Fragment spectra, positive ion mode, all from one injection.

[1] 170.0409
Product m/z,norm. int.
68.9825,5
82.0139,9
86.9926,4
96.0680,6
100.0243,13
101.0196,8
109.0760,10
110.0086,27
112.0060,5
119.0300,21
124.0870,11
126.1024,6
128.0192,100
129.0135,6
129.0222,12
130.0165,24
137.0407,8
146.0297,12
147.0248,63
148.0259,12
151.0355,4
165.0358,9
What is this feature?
Unassigned. It comes off at 14 s.

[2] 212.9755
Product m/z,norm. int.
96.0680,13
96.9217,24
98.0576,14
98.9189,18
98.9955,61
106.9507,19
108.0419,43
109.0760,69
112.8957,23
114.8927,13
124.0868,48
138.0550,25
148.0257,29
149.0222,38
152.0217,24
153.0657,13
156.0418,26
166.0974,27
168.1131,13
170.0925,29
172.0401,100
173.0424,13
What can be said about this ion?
Unassigned. It comes off at 16 s.

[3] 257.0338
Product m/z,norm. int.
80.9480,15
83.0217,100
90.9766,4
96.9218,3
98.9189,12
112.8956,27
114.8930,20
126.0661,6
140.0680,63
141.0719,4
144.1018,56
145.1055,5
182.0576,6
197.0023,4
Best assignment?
Small ions: 126.0661 C5H8N3O+. It comes off at 17 s.

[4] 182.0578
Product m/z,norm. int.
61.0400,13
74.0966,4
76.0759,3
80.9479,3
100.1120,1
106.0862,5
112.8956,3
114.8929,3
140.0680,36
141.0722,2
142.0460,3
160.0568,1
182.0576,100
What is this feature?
Small ions: 106.0862 C4H12NO2+, 76.0759 C3H10NO+, 74.0966 C4H12N+. It comes off at 18 s.

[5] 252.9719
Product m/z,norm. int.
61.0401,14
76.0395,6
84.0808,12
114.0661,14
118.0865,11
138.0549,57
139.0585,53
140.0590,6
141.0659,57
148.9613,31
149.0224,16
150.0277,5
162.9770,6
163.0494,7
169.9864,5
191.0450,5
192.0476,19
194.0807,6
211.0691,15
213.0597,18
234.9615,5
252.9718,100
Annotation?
Unknown. It comes off at 19 s.

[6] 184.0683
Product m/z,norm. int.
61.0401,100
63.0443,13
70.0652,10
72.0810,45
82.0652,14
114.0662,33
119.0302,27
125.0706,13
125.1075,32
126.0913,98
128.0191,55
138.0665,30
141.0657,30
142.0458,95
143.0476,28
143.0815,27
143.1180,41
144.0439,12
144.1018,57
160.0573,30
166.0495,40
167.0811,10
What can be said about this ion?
Small ions: 114.0662 C4H8N3O+, 63.0443 C2H7O2+. It comes off at 19 s.

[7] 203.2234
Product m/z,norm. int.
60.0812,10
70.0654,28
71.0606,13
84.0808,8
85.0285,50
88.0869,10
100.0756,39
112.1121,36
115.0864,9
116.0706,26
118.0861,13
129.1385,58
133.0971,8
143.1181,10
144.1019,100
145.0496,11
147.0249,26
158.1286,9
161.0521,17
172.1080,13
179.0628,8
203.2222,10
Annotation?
Ion formula C10H27N4+; adduct and structure open. This scan alone may not settle the call. Much of the strong signal is not assigned to this ion. It comes off at 20 s.

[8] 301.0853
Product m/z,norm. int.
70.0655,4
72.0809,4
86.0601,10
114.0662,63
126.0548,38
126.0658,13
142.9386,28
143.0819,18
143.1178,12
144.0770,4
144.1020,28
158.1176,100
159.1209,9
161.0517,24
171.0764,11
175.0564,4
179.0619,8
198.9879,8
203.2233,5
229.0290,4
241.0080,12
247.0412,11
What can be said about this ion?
Small ions: 171.0764 C7H11N2O3+, 158.1176 C8H16NO2+, 144.1020 C7H14NO2+, 143.1178 C7H15N2O+, 143.0819 C6H11N2O2+, 126.0548 C6H8NO2+, 86.0601 C4H8NO+. It comes off at 20 s.

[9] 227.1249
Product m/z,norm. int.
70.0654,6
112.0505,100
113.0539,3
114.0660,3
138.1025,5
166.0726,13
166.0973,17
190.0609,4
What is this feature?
Tentative composition C8H15N6O2+. The call may need more than this one scan. Confidence 0.74. It comes off at 21 s.
Structure candidates for C4H7N3O [2M+H]+, most likely first: 0.22 Creatinine, CN1CC(=O)NC1=N | 0.78 not listed
Annotated peaks: 70.0654 C4H8N+ | 112.0505 C4H6N3O+ | 138.1025 C7H12N3+ | 166.0726 C6H8N5O+

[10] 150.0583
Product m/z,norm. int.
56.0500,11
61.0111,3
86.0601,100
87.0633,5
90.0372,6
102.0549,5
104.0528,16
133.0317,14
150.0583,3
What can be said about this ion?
Tentatively Methionine, CSCCC(N)C(=O)O (C5H11NO2S, [M+H]+). Confidence 0.56. It comes off at 21 s.
Structure candidates for C5H11NO2S [M+H]+, most likely first: 0.56 Methionine, CSCCC(N)C(=O)O | 0.44 not listed
Annotated peaks: 56.0500 C3H6N+ | 86.0601 C4H8NO+ | 90.0372 C3H8NS+ | 102.0549 C4H8NO2+ | 104.0528 C4H10NS+ | 133.0317 C5H9O2S+ | 150.0583 C5H12NO2S+ (precursor)

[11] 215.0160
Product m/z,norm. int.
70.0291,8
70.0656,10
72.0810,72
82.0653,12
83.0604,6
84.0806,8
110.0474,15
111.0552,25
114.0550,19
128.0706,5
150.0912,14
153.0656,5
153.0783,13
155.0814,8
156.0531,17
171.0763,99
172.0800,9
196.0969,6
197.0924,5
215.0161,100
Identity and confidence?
Unknown. It comes off at 21 s.

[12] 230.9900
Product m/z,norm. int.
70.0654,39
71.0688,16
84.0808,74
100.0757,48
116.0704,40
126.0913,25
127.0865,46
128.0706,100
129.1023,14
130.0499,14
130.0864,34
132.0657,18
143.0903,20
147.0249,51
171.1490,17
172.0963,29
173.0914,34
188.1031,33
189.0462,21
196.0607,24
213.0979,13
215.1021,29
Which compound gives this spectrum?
Unknown. It comes off at 21 s.

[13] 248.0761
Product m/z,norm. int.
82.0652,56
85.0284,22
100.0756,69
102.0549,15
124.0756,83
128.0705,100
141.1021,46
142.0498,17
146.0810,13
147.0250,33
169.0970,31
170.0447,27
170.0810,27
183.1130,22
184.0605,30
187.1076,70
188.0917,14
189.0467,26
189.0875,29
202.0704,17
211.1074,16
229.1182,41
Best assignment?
Tentative composition C9H14NO7+. Confidence 0.76. It comes off at 22 s.
Annotated peaks: 82.0652 C5H8N+ | 85.0284 C4H5O2+ | 100.0756 C5H10NO+ | 102.0549 C4H8NO2+ | 124.0756 C7H10NO+ | 128.0705 C6H10NO2+ | 142.0498 C6H8NO3+ | 146.0810 C6H12NO3+ | 170.0447 C7H8NO4+ | 170.0810 C8H12NO3+ | 184.0605 C8H10NO4+ | 202.0704 C8H12NO5+

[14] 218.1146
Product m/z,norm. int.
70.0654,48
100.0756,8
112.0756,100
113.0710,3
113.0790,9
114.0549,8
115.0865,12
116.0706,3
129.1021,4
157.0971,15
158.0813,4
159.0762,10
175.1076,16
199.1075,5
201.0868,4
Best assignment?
[M+H]+ of C8H15N3O4; a weak lead is Acetylcitrulline, CC(=O)NC(CCCNC(N)=O)C(=O)O or something close to it. Confidence 0.69. It comes off at 23 s.
Structure candidates for C8H15N3O4 [M+H]+, most likely first: 0.14 Acetylcitrulline, CC(=O)NC(CCCNC(N)=O)C(=O)O | 0.86 not listed
Annotated peaks: 70.0654 C4H8N+ | 100.0756 C5H10NO+ | 112.0756 C6H10NO+ | 114.0549 C5H8NO2+ | 115.0865 C5H11N2O+ | 129.1021 C6H13N2O+ | 157.0971 C7H13N2O2+ | 159.0762 C6H11N2O3+ | 175.1076 C7H15N2O3+ | 201.0868 C8H13N2O4+

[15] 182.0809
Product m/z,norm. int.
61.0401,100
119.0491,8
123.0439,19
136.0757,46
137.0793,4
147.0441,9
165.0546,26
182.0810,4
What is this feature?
Ion formula C9H12NO3+; adduct and structure open. Much of the strong signal is not assigned to this ion. It comes off at 23 s.

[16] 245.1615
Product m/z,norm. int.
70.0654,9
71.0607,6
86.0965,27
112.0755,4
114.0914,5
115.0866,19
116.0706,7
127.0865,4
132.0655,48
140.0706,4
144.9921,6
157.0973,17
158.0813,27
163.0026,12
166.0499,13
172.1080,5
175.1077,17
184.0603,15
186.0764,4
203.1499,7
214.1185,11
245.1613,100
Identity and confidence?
Tentative composition C10H21N4O3+. The call may need more than this one scan. Confidence 0.52. It comes off at 24 s.
Annotated peaks: 70.0654 C4H8N+ | 71.0607 C3H7N2+ | 86.0965 C5H12N+ | 112.0755 C6H10NO+ | 114.0914 C6H12NO+ | 115.0866 C5H11N2O+ | 116.0706 C5H10NO2+ | 127.0865 C6H11N2O+ | 132.0655 C5H10NO3+ | 140.0706 C7H10NO2+ | 157.0973 C7H13N2O2+ | 158.0813 C7H12NO3+ | 172.1080 C7H14N3O2+ | 175.1077 C7H15N2O3+ | 203.1499 C8H19N4O2+ | 214.1185 C9H16N3O3+ | 245.1613 C10H21N4O3+ (precursor)

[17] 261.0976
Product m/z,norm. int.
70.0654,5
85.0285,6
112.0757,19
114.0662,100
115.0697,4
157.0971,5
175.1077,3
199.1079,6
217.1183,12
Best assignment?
Tentative composition C12H13N4O3+. Confidence 0.68. It comes off at 24 s.
Annotated peaks: 70.0654 C4H8N+ | 85.0285 C4H5O2+ | 112.0757 C6H10NO+ | 114.0662 C4H8N3O+

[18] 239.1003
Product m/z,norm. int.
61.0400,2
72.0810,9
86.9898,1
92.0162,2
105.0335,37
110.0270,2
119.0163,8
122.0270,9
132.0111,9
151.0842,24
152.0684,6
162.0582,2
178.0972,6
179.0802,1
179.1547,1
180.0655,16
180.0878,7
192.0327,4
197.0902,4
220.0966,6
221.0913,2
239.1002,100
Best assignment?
[M+Na]+ of C9H16N2O4, probably 2,5-Bis(acetylamino)pentanoic acid, CC(=O)NCCCC(NC(C)=O)C(=O)O. Another ion of the same compound would help confirm this. Confidence 0.84. It comes off at 26 s.
Annotated peaks: 72.0810 C4H10N+ | 105.0335 C7H5O+ | 151.0842 C6H12N2NaO+ | 152.0684 C6H11NNaO2+ | 180.0655 C9H10NO3+ | 197.0902 C7H14N2NaO3+ | 239.1002 C9H16N2NaO4+ (precursor)

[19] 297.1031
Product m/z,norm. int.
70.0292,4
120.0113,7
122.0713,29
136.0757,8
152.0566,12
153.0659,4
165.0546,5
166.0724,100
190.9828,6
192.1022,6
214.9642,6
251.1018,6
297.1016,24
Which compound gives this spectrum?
Small ions: 136.0757 C8H10NO+, 122.0713 C6H8N3+. It comes off at 26 s.

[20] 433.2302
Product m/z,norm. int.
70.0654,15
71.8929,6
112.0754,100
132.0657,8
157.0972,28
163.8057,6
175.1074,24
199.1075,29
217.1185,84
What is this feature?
The ion at 217.1185 would be the monomer if this is a proton-bound dimer. Small ions: 157.0972 C7H13N2O2+, 132.0657 C5H10NO3+, 112.0754 C6H10NO+, 70.0654 C4H8N+. Commonly read as 70.0654 (proline immonium), though other structures fit. Ranked ion formulas (unconfirmed): C21H34N2NaO6+ 0.11. It comes off at 27 s.

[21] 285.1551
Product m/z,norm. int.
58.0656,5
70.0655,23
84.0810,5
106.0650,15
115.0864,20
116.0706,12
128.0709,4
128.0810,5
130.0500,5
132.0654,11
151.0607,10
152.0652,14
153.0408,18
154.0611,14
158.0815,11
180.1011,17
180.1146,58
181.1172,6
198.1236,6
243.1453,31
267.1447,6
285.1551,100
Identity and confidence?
Tentative composition C12H21N4O4+. Confidence 0.57. It comes off at 28 s.
Annotated peaks: 58.0656 C3H8N+ | 70.0655 C4H8N+ | 84.0810 C5H10N+ | 106.0650 C7H8N+ | 115.0864 C5H11N2O+ | 116.0706 C5H10NO2+ | 128.0709 C6H10NO2+ | 128.0810 C5H10N3O+ | 130.0500 C5H8NO3+ | 132.0654 C5H10NO3+ | 151.0607 C6H7N4O+ | 153.0408 C5H5N4O2+ | 154.0611 C6H8N3O2+ | 158.0815 C7H12NO3+ | 180.1011 C10H14NO2+ | 198.1236 C9H16N3O2+ | 243.1453 C10H19N4O3+ | 267.1447 C12H19N4O3+ | 285.1551 C12H21N4O4+ (precursor)

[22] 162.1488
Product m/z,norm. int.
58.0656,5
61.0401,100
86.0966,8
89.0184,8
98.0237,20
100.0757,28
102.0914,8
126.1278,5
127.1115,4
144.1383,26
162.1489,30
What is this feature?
Tentative composition C8H20NO2+. Much of the strong signal is not assigned to this ion. It comes off at 28 s.

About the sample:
Organism or sample type: Rattus norvegicus
Instrument: Q Exactive
Preparation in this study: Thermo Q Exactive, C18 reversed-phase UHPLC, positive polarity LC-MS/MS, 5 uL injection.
Method: C18 RP-UHPLC, Q Exactive, positive mode
Material: urine
Accession: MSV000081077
